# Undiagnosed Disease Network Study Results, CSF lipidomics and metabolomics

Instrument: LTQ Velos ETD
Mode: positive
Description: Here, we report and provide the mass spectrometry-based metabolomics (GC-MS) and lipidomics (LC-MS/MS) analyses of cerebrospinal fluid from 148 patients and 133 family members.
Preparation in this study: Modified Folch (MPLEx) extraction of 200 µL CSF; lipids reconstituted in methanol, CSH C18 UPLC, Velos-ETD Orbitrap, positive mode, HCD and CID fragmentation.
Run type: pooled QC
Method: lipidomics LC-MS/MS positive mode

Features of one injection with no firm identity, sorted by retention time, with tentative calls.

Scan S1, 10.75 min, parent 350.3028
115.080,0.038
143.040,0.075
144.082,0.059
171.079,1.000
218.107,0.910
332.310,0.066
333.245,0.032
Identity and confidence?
Ion formula C20H41NNaO2+; adduct and structure open. Another ion of the same compound would help confirm this.

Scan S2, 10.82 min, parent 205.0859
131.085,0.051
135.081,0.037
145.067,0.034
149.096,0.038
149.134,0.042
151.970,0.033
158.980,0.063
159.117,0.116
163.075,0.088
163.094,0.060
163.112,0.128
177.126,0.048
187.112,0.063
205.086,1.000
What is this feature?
Tentative composition C12H13O3+. A better scan would help confirm this.

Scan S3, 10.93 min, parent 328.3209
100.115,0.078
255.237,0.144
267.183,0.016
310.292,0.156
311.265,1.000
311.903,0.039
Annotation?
Ion formula C20H42NO2+; adduct and structure open. Much of the strong signal is not assigned to this ion.

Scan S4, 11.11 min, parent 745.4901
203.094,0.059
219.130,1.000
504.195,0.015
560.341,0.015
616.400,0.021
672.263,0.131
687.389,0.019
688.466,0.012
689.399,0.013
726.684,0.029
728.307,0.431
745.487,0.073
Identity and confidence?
Tentative composition C44H65N4O6+. Another ion of the same compound would help confirm this. Much of the strong signal is not assigned to this ion.

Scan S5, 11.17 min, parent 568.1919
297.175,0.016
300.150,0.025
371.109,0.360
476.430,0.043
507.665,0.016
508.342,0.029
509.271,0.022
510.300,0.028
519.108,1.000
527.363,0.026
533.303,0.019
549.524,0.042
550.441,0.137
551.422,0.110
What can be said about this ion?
Likely siloxane background ion. A better scan would help confirm this.

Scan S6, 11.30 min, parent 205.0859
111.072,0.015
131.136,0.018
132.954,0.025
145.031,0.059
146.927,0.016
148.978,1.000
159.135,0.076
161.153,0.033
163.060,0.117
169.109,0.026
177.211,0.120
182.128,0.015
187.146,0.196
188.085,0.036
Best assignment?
Tentative composition C12H13O3+. A better scan would help confirm this. Much of the strong signal is not assigned to this ion.

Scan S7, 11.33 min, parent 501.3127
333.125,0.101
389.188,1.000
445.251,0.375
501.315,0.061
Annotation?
Likely formula C30H45O4P ([M+H]+, ion C30H46O4P+).
Annotated peaks: 333.125 = C18H22O4P+; 389.188 = C22H30O4P+; 445.251 = C26H38O4P+ (loss of C4H8); 501.315 = precursor
Chance of each structure for C30H45O4P [M+H]+: CC1c2cc(C(C)(C)C)cc(C(C)(C)C)c2OP(=O)(O)Oc2c1cc(C(C)(C)C)cc2C(C)(C)C: 0.22; Cc1c(C(C)(C)C)cc(C(C)(C)C)c2c1-c1c(C)c(C(C)(C)C)cc(C(C)(C)C)c1OP(=O)(O)O2: 0.06; CC(C)(C)c1cc2c(c(C(C)(C)C)c1)OP(=O)(O)Oc1c(cc(C(C)(C)C)cc1C(C)(C)C)CC2: 0.04; none of these: 0.68

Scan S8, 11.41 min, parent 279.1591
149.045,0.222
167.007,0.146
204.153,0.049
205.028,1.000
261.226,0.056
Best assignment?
Ion formula C16H23O4+; adduct and structure open. A better scan would help confirm this. Much of the strong signal is not assigned to this ion.

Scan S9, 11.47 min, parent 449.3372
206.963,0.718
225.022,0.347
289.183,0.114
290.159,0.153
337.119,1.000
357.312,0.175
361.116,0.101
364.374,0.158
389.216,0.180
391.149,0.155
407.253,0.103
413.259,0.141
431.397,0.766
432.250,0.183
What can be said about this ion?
Tentative composition C26H45N2O4+. A better scan would help confirm this. Much of the strong signal is not assigned to this ion.

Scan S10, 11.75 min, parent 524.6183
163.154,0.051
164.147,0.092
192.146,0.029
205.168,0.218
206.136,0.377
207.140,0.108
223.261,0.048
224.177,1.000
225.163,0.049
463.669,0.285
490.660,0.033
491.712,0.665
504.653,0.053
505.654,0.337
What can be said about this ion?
Likely inorganic or metal-containing ion. A better scan would help confirm this.

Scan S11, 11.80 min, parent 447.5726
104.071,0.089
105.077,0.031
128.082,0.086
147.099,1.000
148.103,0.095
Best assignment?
By mass alone: 128.082 C5H10N3O+, 104.071 C4H10NO2+.

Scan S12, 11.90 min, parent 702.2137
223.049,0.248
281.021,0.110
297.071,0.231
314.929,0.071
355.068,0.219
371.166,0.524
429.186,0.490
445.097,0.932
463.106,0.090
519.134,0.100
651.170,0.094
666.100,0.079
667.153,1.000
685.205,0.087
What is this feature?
Likely siloxane background ion. A better scan would help confirm this.

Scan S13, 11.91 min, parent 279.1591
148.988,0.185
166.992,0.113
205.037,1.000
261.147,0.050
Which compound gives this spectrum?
Ion formula C16H23O4+; adduct and structure open. A better scan would help confirm this. Much of the strong signal is not assigned to this ion.

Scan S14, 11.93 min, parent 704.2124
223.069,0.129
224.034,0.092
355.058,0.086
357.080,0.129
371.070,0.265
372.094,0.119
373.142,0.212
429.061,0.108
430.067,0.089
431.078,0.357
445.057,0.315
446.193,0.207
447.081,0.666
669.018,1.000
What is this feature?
Likely siloxane background ion. A better scan would help confirm this.

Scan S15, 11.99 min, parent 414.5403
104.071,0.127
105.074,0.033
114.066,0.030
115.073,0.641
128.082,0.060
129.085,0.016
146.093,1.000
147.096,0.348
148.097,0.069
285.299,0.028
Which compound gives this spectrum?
By mass alone: 146.093 C5H12N3O2+, 128.082 C5H10N3O+, 104.071 C4H10NO2+.
